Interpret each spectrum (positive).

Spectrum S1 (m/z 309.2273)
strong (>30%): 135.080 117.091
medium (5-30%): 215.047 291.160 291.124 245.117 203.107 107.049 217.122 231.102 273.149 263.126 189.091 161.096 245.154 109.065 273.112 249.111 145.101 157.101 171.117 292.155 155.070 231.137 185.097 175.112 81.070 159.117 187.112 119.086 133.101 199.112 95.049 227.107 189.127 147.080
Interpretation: Best ion formula, uncertain: C15H33O6+. This scan alone may not settle the call. Some main peaks are unassigned, so the spectrum may be mixed. RT 324 s.

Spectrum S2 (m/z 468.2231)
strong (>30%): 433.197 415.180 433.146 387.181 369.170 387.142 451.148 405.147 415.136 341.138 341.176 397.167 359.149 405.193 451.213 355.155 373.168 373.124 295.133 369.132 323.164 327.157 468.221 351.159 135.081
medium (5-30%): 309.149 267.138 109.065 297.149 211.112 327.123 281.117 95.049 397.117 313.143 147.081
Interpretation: Ion C23H34NO9+, likely [M+NH4]+ of C23H30O9; structure open. RT 327 s.

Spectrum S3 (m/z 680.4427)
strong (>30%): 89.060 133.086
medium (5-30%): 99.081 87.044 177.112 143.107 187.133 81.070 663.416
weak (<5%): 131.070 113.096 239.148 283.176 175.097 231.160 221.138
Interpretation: [M+NH4]+ of C30H62O15; a weak lead is OCCOCCOCCOCCOCCOCCOCCCCOCCOCCOCCOCCOCCOCCOCCO or something close to it. Class: Organooxygen compounds. (p = 0.52). RT 327 s.
Candidates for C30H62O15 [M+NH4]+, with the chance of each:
CCOCCOCCOCCOCCOCCOCCOCCOCCOCCOCCOCCOCCOCCOCCO, p=0.30
OCCOCCOCCOCCOCCOCCOCCCCOCCOCCOCCOCCOCCOCCOCCO, p=0.17
none of these, p=0.53
Annotated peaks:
663.416 = C30H63O15+ (NH3 lost)
187.133 = C10H19O3+
177.112 = C8H17O4+
143.107 = C8H15O2+
131.070 = C6H11O3+
113.096 = C7H13O+
99.081 = C6H11O+
89.060 = C4H9O2+
87.044 = C4H7O2+
81.070 = C6H9+

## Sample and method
Source given for the study: Ocean Environmental Samples
MS platform: Q Exactive
Study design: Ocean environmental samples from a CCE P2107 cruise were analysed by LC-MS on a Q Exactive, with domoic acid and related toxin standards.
Sample metadata: method: Q Exactive; setting: ocean, CCE P2107 cruise
Project: 220420 CCEP2107JA EnvMetabOrbi
Keywords: Ocean
